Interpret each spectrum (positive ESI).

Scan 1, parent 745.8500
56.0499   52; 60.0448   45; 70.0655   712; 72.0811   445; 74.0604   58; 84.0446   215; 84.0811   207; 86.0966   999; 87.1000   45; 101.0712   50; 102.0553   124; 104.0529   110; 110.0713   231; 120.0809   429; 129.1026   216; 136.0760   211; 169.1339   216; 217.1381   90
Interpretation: By mass alone: 120.0809 C8H10N+, 110.0713 C5H8N3+, 86.0966 C5H12N+, 72.0811 C4H10N+, 70.0655 C4H8N+. Observed at 211 s.

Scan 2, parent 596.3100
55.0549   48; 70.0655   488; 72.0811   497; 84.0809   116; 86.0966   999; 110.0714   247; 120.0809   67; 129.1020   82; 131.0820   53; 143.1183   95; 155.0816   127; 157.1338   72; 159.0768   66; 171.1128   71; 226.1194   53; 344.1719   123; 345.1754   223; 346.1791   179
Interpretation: By mass alone: 110.0714 C5H8N3+, 86.0966 C5H12N+, 84.0809 C5H10N+, 72.0811 C4H10N+, 70.0655 C4H8N+. Observed at 227 s.

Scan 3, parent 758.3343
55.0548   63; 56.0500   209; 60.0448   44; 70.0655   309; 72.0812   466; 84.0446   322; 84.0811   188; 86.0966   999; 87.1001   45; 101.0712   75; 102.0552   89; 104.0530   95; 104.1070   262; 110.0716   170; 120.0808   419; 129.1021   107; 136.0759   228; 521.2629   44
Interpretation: By mass alone: 120.0808 C8H10N+, 86.0966 C5H12N+, 84.0446 C4H6NO+, 72.0812 C4H10N+, 70.0655 C4H8N+. Observed at 367 s.

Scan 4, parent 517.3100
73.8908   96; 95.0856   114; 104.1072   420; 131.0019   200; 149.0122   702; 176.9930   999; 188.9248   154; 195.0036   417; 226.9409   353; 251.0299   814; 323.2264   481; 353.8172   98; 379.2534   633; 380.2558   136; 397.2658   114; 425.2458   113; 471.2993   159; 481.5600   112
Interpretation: By mass alone: 104.1072 C5H14NO+, 95.0856 C7H11+. Observed at 423 s.

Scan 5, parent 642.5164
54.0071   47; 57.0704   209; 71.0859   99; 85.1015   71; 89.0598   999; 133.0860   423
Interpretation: Fragments: 133.0860 C6H13O3+, 89.0598 C4H9O2+, 85.1015 C6H13+, 71.0859 C5H11+, 57.0704 C4H9+. [M+NH4]+ of C33H68O10; a weak lead is CCCCCCCCCCCCCCCOCCOCCOCCOCCOCCOCCOCCOCCOCCO or something close to it. Likely class: Organooxygen compounds. Observed at 490 s.
Ranked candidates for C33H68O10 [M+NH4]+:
  CCCCCCCCCCCCCCCOCCOCCOCCOCCOCCOCCOCCOCCOCCO 0.58
  none of these 0.42

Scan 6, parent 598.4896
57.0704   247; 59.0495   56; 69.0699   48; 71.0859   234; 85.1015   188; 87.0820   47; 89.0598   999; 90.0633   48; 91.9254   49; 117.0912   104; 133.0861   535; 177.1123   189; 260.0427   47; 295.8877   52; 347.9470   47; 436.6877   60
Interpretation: Peaks explained: 117.0912 C6H13O2+, 85.1015 C6H13+, 71.0859 C5H11+, 57.0704 C4H9+. [M+NH4]+ of C31H64O9; a weak lead is CCCCCCCCCCCCCCCOCCOCCOCCOCCOCCOCCOCCOCCO or something close to it. Likely class: Organooxygen compounds. Observed at 492 s.
Ranked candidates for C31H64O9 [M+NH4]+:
  CCCCCCCCCCCCCCCOCCOCCOCCOCCOCCOCCOCCOCCO 0.62
  none of these 0.38

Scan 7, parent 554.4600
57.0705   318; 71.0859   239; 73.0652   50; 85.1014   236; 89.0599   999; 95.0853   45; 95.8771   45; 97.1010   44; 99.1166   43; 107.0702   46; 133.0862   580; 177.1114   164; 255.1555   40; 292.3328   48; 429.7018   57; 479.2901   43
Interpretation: Fragment formulas: 85.1014 C6H13+, 71.0859 C5H11+, 57.0705 C4H9+. [M+NH4]+ of C29H60O8; a weak lead is CCCCCCCCCCCCCCCOCCOCCOCCOCCOCCOCCOCCO or something close to it. Likely class: Organooxygen compounds. Observed at 493 s.
Ranked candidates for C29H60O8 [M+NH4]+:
  CCCCCCCCCCCCCCCOCCOCCOCCOCCOCCOCCOCCO 0.63
  none of these 0.37

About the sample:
Organism or sample type: Mus musculus
Mass spectrometer: Q Exactive
Preparation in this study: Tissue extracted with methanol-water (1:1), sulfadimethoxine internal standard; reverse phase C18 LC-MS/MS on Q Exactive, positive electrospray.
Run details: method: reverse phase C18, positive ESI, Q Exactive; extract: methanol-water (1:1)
Data set: ABX 3D Mouse Plates 1-16
MassIVE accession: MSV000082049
